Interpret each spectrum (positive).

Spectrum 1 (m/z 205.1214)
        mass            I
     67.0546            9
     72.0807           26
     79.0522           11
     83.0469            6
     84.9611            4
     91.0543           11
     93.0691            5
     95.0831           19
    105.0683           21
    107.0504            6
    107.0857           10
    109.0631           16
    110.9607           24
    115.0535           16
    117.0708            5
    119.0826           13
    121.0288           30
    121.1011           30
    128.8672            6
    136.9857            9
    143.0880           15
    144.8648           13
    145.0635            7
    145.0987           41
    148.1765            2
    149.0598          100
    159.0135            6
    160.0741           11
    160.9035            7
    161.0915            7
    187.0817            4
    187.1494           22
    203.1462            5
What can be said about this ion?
Low-mass fragments fit 121.1011 C9H13+, 107.0857 C8H11+, 91.0543 C7H7+, 72.0807 C4H10N+, 67.0546 C5H7+.

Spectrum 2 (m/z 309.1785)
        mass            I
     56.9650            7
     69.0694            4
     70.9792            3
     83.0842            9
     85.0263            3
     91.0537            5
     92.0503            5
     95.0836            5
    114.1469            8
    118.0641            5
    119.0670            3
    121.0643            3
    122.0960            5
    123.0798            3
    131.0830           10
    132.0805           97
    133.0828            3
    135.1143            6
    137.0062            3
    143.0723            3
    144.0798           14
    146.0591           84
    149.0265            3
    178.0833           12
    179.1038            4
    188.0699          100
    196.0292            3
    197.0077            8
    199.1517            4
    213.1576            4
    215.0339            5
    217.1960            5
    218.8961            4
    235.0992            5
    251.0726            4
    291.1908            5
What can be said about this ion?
Low-mass fragments fit 132.0805 C9H10N+, 92.0503 C6H6N+, 83.0842 C6H11+.

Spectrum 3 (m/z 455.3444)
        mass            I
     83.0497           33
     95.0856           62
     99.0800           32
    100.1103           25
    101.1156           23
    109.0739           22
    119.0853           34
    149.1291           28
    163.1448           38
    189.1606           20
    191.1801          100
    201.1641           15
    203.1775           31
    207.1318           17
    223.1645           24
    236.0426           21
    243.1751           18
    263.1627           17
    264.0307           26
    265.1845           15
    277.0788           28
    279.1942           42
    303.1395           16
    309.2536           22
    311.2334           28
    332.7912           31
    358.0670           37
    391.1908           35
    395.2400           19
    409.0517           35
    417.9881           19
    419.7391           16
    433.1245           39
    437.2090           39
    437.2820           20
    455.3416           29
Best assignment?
Low-mass fragments fit 119.0853 C9H11+, 95.0856 C7H11+, 83.0497 C5H7O+.

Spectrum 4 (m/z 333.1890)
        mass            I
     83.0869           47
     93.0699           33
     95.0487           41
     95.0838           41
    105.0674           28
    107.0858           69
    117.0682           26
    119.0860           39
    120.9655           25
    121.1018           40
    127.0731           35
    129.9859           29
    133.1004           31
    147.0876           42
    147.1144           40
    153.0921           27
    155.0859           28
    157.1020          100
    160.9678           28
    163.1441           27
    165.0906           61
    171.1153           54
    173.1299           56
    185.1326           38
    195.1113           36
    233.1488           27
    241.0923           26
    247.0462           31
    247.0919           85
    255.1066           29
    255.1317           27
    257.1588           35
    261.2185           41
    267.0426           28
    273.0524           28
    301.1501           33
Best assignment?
Low-mass fragments fit 157.1020 C12H13+, 155.0859 C12H11+, 133.1004 C10H13+, 121.1018 C9H13+, 119.0860 C9H11+, 107.0858 C8H11+, 93.0699 C7H9+.

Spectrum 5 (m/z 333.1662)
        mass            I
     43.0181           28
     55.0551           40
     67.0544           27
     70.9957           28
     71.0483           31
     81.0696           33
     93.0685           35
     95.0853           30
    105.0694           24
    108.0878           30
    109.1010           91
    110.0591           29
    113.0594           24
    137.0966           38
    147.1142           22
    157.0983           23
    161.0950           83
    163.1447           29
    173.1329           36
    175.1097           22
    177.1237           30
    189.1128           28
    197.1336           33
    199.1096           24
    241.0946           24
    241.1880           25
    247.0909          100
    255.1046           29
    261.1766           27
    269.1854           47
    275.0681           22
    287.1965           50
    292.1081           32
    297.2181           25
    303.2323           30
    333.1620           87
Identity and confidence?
Low-mass fragments fit 173.1329 C13H17+, 137.0966 C9H13O+, 109.1010 C8H13+, 105.0694 C8H9+, 95.0853 C7H11+, 81.0696 C6H9+, 67.0544 C5H7+, 55.0551 C4H7+, 43.0181 C2H3O+.

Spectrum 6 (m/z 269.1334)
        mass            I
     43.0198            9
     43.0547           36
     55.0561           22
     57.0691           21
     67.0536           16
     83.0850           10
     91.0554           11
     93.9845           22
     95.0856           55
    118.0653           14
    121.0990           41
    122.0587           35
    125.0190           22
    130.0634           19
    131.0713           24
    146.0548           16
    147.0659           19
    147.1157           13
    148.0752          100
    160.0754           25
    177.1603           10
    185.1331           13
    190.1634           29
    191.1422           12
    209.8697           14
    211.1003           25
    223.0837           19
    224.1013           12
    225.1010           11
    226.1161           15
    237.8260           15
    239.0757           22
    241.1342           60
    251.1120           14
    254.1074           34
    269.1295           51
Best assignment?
Low-mass fragments fit 118.0653 C8H8N+, 95.0856 C7H11+, 83.0850 C6H11+, 67.0536 C5H7+, 57.0691 C4H9+, 43.0547 C3H7+.

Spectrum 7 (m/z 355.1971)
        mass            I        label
     72.0807           65    C4H10N+
     85.0274           34    C4H5O2+
     95.0857           95     C7H11+
     97.0623           28
    100.1116           69    C6H14N+
    101.0596           30    C5H9O2+
    110.1027           44
    131.0494           29     C9H7O+
    133.0980           51 C5H13N2O2+
    137.0577           31  C6H7N3O+•
    147.1147           31
    149.0940           52  C8H11N3+•
    151.1100           32  C8H13N3+•
    151.1478           29    C11H19+
    152.1481           54
    163.1448           48 C7H19N2O2+
    169.1288           29
    179.0885           30
    198.0494           52  C7H8N3O4+
    205.1554           63 C9H21N2O3+
    207.0649          100  C11H11O4+
    219.1727           73
    227.1785           46
    252.1261           44
    260.1068           79
    293.1766           31
    295.1411           34
    295.2000           36
    296.1388           31
    297.1208           36 C12H17N4O5+
    297.8246           34
    307.1609           30
    309.1584           36
    310.2788           39
    313.1524           50 C13H21N4O5+
    319.1235           58
What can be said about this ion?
Ion formula probably C16H27N4O5+. This spectrum alone may not be enough to confirm it.
Candidates for C16H26N4O5 [M+H]+, with the chance of each: 38% CC(N)C(=O)N1CCCC1C(=O)NC(C)C(=O)N1CCCC1C(=O)O | 62% something else

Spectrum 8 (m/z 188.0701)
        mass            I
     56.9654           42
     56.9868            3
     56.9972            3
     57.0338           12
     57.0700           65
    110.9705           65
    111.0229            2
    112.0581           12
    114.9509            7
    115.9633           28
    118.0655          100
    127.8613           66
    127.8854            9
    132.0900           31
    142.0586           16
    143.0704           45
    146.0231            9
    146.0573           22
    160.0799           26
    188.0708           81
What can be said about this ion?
Ion formula probably C11H10NO2+. Some main peaks are unassigned, so the spectrum may be mixed.

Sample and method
Organism: Homo sapiens
Instrument: 6545 Q-TOF LC/MS
Project: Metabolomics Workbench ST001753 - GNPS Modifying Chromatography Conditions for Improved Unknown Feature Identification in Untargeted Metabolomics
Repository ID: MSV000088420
